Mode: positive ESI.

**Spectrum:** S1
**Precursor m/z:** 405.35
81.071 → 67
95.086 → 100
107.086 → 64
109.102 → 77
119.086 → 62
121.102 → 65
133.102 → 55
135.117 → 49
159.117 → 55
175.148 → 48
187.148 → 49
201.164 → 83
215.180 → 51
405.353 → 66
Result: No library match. Formula: undetermined. By mass alone: 119.086 C9H11+, 109.102 C8H13+, 107.086 C8H11+, 95.086 C7H11+, 81.071 C6H9+. RT = 421 s

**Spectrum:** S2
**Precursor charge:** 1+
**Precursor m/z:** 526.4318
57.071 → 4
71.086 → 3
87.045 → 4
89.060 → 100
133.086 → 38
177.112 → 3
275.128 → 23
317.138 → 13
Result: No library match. Formula: undetermined. By mass alone: 89.060 C4H9O2+. RT = 423 s

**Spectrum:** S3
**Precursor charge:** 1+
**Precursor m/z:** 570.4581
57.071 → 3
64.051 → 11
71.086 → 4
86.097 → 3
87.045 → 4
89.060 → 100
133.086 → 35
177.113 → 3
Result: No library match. Formula: undetermined. By mass alone: 89.060 C4H9O2+. RT = 423 s

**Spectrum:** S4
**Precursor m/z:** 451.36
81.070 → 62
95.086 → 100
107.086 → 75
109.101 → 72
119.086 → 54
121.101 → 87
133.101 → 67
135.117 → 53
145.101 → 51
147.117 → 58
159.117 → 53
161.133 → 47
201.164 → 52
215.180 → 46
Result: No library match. Formula: undetermined. By mass alone: 119.086 C9H11+, 109.101 C8H13+, 107.086 C8H11+, 95.086 C7H11+, 81.070 C6H9+. RT = 424 s

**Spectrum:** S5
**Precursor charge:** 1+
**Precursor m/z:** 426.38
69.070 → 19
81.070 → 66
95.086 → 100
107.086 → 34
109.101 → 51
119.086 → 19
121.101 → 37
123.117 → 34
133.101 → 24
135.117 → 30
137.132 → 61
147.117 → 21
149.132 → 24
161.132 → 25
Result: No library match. Formula: undetermined. By mass alone: 137.132 C10H17+, 119.086 C9H11+, 109.101 C8H13+, 107.086 C8H11+, 95.086 C7H11+, 81.070 C6H9+, 69.070 C5H9+. RT = 425 s

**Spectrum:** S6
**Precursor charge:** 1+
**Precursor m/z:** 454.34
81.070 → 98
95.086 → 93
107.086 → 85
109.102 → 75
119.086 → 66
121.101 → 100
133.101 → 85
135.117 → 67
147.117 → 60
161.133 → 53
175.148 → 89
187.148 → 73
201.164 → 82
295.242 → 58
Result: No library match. Formula: undetermined. By mass alone: 119.086 C9H11+, 109.102 C8H13+, 107.086 C8H11+, 95.086 C7H11+, 81.070 C6H9+. RT = 425 s

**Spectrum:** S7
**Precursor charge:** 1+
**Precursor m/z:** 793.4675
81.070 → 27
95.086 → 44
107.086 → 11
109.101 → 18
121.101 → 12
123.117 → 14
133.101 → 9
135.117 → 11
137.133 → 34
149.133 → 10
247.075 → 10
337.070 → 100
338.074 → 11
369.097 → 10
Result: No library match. Formula: undetermined. By mass alone: 137.133 C10H17+, 109.101 C8H13+, 107.086 C8H11+, 95.086 C7H11+, 81.070 C6H9+. RT = 425 s

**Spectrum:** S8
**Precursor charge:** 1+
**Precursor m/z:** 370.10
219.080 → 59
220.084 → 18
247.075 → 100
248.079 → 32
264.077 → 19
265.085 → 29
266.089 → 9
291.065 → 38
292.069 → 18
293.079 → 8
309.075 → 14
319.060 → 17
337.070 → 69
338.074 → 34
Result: Ion formula probably C20H17O7+. What was isolated is the M+1 isotope of that ion. Estimated probability 0.87. RT = 425 s

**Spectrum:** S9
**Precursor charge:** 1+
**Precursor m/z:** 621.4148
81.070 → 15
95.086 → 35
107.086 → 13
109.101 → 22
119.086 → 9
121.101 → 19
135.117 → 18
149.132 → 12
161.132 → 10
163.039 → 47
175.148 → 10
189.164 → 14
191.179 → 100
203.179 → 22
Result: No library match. Formula: undetermined. By mass alone: 119.086 C9H11+, 109.101 C8H13+, 107.086 C8H11+, 95.086 C7H11+, 81.070 C6H9+. RT = 427 s

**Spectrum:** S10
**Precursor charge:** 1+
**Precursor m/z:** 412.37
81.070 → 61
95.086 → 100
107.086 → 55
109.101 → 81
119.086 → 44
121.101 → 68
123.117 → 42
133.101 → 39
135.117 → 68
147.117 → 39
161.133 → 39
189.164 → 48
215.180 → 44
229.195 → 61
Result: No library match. Formula: undetermined. By mass alone: 119.086 C9H11+, 109.101 C8H13+, 107.086 C8H11+, 95.086 C7H11+, 81.070 C6H9+. RT = 427 s

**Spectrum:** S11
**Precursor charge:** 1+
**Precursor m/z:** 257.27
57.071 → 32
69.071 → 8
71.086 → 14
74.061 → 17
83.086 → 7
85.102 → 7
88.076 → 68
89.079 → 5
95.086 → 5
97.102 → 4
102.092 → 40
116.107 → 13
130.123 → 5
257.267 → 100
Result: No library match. Formula: undetermined. By mass alone: 57.071 C4H9+. RT = 428 s

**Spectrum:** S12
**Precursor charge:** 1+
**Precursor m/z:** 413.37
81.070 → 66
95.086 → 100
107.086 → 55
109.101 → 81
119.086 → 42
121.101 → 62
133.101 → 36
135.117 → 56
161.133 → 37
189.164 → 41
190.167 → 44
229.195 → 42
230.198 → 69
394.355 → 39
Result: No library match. Formula: undetermined. By mass alone: 119.086 C9H11+, 109.101 C8H13+, 107.086 C8H11+, 95.086 C7H11+, 81.070 C6H9+. RT = 428 s

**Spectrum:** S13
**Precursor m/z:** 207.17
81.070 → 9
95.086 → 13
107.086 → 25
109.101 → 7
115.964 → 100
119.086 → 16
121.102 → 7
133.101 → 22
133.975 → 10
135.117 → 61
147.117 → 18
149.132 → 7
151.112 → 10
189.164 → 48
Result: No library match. Formula: undetermined. RT = 428 s

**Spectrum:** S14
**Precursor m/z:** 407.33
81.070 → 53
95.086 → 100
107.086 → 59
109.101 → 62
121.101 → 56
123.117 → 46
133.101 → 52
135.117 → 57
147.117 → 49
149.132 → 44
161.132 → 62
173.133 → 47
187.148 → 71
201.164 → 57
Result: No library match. Formula: undetermined. By mass alone: 173.133 C13H17+, 109.101 C8H13+, 107.086 C8H11+, 95.086 C7H11+, 81.070 C6H9+. RT = 430 s

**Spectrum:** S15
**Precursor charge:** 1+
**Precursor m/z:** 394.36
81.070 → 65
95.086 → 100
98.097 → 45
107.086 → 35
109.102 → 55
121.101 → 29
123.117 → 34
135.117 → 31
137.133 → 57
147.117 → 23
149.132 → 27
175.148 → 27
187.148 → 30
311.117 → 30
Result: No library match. Formula: undetermined. By mass alone: 137.133 C10H17+, 109.102 C8H13+, 107.086 C8H11+, 98.097 C6H12N+, 95.086 C7H11+, 81.070 C6H9+. RT = 431 s

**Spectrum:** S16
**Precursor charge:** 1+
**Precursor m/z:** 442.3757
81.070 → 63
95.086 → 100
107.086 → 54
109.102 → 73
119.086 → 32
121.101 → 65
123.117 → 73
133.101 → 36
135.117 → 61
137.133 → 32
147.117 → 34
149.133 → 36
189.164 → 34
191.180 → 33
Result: Ion formula C30H49O2+; adduct and structure open. What was isolated is the M+1 isotope of that ion. Estimated probability 0.98. RT = 431 s

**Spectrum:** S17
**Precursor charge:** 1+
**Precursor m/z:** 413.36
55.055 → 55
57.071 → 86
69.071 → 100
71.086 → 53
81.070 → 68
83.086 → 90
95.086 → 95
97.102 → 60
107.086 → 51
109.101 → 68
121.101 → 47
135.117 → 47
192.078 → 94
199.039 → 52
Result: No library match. Formula: undetermined. By mass alone: 109.101 C8H13+, 107.086 C8H11+, 97.102 C7H13+, 95.086 C7H11+, 83.086 C6H11+, 81.070 C6H9+, 71.086 C5H11+, 69.071 C5H9+, 57.071 C4H9+, 55.055 C4H7+. RT = 432 s

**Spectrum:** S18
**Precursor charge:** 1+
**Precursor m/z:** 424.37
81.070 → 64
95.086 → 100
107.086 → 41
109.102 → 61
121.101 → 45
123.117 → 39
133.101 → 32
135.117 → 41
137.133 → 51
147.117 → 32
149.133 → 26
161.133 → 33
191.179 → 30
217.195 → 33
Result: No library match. Formula: undetermined. By mass alone: 137.133 C10H17+, 109.102 C8H13+, 107.086 C8H11+, 95.086 C7H11+, 81.070 C6H9+. RT = 433 s

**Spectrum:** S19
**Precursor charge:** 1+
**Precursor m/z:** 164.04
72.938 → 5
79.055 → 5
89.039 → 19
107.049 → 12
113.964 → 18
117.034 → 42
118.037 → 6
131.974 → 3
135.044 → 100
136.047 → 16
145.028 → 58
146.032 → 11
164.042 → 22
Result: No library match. Formula: undetermined. By mass alone: 89.039 C7H5+. RT = 434 s

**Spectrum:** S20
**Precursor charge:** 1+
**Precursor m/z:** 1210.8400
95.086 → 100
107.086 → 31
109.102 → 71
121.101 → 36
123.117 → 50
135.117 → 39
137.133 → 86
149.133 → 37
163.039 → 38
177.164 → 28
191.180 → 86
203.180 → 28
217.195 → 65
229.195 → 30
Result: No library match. Formula: undetermined. By mass alone: 137.133 C10H17+, 109.102 C8H13+, 107.086 C8H11+, 95.086 C7H11+. RT = 435 s

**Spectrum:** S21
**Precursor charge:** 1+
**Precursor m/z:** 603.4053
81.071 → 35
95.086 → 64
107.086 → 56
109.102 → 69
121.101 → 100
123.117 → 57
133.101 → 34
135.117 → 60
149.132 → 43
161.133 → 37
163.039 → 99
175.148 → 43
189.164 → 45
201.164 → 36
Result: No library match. Formula: undetermined. By mass alone: 109.102 C8H13+, 107.086 C8H11+, 95.086 C7H11+, 81.071 C6H9+. RT = 435 s

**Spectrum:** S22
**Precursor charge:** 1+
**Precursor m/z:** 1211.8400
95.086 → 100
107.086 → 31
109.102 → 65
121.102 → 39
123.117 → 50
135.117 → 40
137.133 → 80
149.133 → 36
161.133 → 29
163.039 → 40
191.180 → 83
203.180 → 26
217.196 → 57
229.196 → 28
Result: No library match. Formula: undetermined. By mass alone: 137.133 C10H17+, 109.102 C8H13+, 107.086 C8H11+, 95.086 C7H11+. RT = 435 s

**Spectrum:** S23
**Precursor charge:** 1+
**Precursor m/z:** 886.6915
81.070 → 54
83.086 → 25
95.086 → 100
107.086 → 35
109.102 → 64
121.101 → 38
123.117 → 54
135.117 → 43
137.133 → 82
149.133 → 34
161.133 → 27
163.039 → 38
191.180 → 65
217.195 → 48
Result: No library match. Formula: undetermined. By mass alone: 137.133 C10H17+, 109.102 C8H13+, 107.086 C8H11+, 95.086 C7H11+, 83.086 C6H11+, 81.070 C6H9+. RT = 435 s

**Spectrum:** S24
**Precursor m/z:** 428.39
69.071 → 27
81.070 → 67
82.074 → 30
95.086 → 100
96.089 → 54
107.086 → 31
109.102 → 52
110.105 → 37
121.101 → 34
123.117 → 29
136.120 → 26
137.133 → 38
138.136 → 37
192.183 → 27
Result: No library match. Formula: undetermined. By mass alone: 137.133 C10H17+, 109.102 C8H13+, 107.086 C8H11+, 95.086 C7H11+, 81.070 C6H9+, 69.071 C5H9+. RT = 436 s

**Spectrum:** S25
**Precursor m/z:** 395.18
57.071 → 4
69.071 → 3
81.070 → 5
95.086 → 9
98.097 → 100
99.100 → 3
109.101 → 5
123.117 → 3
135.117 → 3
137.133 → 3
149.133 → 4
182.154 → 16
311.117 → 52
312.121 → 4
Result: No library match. Formula: undetermined. By mass alone: 109.101 C8H13+, 98.097 C6H12N+, 95.086 C7H11+, 81.070 C6H9+. RT = 436 s

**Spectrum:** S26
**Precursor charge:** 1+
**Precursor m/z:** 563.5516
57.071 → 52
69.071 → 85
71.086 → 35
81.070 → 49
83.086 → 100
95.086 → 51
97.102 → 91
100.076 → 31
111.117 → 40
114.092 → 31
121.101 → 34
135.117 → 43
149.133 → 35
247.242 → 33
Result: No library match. Formula: undetermined. By mass alone: 114.092 C6H12NO+, 111.117 C8H15+, 100.076 C5H10NO+, 97.102 C7H13+, 95.086 C7H11+, 83.086 C6H11+, 81.070 C6H9+, 71.086 C5H11+, 69.071 C5H9+, 57.071 C4H9+. RT = 436 s

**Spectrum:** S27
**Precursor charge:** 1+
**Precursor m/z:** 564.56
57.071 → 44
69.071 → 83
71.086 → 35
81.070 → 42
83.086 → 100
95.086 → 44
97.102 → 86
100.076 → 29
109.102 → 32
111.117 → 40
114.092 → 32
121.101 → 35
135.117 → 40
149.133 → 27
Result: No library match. Formula: undetermined. By mass alone: 114.092 C6H12NO+, 111.117 C8H15+, 109.102 C8H13+, 100.076 C5H10NO+, 97.102 C7H13+, 95.086 C7H11+, 83.086 C6H11+, 81.070 C6H9+, 71.086 C5H11+, 69.071 C5H9+, 57.071 C4H9+. RT = 436 s

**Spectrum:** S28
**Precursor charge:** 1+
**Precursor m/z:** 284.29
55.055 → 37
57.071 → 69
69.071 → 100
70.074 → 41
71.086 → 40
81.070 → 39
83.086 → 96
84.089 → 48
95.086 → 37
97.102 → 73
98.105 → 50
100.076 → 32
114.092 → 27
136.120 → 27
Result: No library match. Formula: undetermined. By mass alone: 83.086 C6H11+, 81.070 C6H9+, 71.086 C5H11+, 69.071 C5H9+, 57.071 C4H9+, 55.055 C4H7+. RT = 436 s

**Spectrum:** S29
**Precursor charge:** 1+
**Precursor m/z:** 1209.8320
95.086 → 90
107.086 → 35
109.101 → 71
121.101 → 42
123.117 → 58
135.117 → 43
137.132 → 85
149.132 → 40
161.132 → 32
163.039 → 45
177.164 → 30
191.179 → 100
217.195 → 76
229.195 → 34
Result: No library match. Formula: undetermined. By mass alone: 137.132 C10H17+, 109.101 C8H13+, 107.086 C8H11+, 95.086 C7H11+. RT = 438 s

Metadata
Source: Euphorbiaceae
MS platform: Q-Exactive Plus
Study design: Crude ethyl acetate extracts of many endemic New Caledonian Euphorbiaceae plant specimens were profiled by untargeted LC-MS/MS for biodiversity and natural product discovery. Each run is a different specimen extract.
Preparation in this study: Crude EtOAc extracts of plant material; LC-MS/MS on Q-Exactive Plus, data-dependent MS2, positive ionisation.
Material: plant crude extract
Method: Q-Exactive Plus, ddMS2, positive mode
Extract: ethyl acetate
Setting: New Caledonia
Study: New Caledonian Euphorbiaceae part2
